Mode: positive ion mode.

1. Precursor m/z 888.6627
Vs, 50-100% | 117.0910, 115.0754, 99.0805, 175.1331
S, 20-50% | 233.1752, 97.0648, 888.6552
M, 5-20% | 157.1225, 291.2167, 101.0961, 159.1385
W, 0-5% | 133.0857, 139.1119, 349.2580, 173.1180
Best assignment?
Tentative composition C45H94NO15+. Estimated probability 0.55. RT 676 s.
Peak assignments: 97.0648 C6H9O+; 99.0805 C6H11O+; 101.0961 C6H13O+; 115.0754 C6H11O2+; 117.0910 C6H13O2+; 157.1225 C9H17O2+; 159.1385 C9H19O2+; 175.1331 C9H19O3+; 233.1752 C12H25O4+; 291.2167 C15H31O5+; 888.6552 precursor

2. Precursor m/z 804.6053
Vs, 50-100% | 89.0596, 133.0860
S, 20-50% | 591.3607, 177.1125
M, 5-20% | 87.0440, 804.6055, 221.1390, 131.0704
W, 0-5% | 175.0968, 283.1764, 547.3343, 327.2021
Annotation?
Tentative composition C40H86NO14+. Class: Organooxygen compounds. Estimated probability 0.50. RT 677 s.
Peak assignments: 87.0440 C4H7O2+; 89.0596 C4H9O2+; 131.0704 C6H11O3+; 175.0968 C8H15O4+; 177.1125 C8H17O4+; 221.1390 C10H21O5+; 591.3607 C26H55O14+; 804.6055 precursor
Ranked candidates for C40H82O14 [M+NH4]+: CCCCCCCCCCCCCCOCCOCCOCCOCCOCCOCCOCCOCCOCCOCCOCCOCCOCCO, p=0.42; something else, p=0.58

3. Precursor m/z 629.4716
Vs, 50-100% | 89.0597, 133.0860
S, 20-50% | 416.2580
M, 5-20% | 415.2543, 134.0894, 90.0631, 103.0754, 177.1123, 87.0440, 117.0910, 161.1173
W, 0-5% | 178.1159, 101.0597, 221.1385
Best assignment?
Fragments with one fitting formula: 161.1173 C8H17O3+, 117.0910 C6H13O2+, 103.0754 C5H11O2+, 89.0597 C4H9O2+, 87.0440 C4H7O2+. Possible markers: 89.0597 (polyethylene glycol unit). RT 678 s.

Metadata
Source: Escherichia coli
Instrument: Orbitrap ID-X
Extract: XAD resin
Medium: M20
Method: Orbitrap ID-X LC-MS/MS
Study: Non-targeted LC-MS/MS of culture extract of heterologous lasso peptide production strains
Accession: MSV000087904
